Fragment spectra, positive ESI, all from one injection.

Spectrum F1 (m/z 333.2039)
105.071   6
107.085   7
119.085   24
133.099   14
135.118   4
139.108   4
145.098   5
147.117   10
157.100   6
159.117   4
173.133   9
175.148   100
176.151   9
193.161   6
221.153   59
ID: Tentative composition C20H29O4+. Estimated probability 0.70. tR 5.5 min.
Peak formulas, by exact mass: 105.071 C8H9+; 107.085 C8H11+; 119.085 C9H11+; 135.118 C10H15+ loss of C10H14O4; 147.117 C11H15+ loss of C9H14O4; 157.100 C12H13+ loss of C8H16O4; 159.117 C12H15+ loss of C8H14O4; 173.133 C13H17+ loss of C7H12O4; 175.148 C13H19+ loss of C7H10O4; 221.153 C14H21O2+ loss of C6H8O2

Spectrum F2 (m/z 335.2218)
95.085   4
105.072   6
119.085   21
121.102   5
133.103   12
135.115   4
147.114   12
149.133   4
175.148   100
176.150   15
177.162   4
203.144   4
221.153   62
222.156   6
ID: Likely formula C20H30O4 ([M+H]+, ion C20H31O4+). Estimated probability 0.76. tR 5.6 min.
Peak formulas, by exact mass: 95.085 C7H11+; 119.085 C9H11+; 121.102 C9H13+; 135.115 C10H15+; 149.133 C11H17+ loss of C9H14O4; 175.148 C13H19+ loss of C7H12O4; 177.162 C13H21+ loss of C7H10O4; 203.144 C14H19O+ loss of C6H12O3; 221.153 C14H21O2+ loss of C6H10O2

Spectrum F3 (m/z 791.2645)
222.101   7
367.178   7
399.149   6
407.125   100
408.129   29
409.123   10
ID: Likely formula C18H20N6O2S ([2M+Na]+, ion C36H40N12NaO4S2+). Another ion of the same compound would help confirm this. Estimated probability 0.90. tR 5.0 min.

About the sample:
MS platform: maXis
Method: C18 reverse phase UHPLC, maXis Impact HD, ESI positive, LC-MS/MS
Run type: blank
Project: GFOP - Food - Italy - Italy plate1
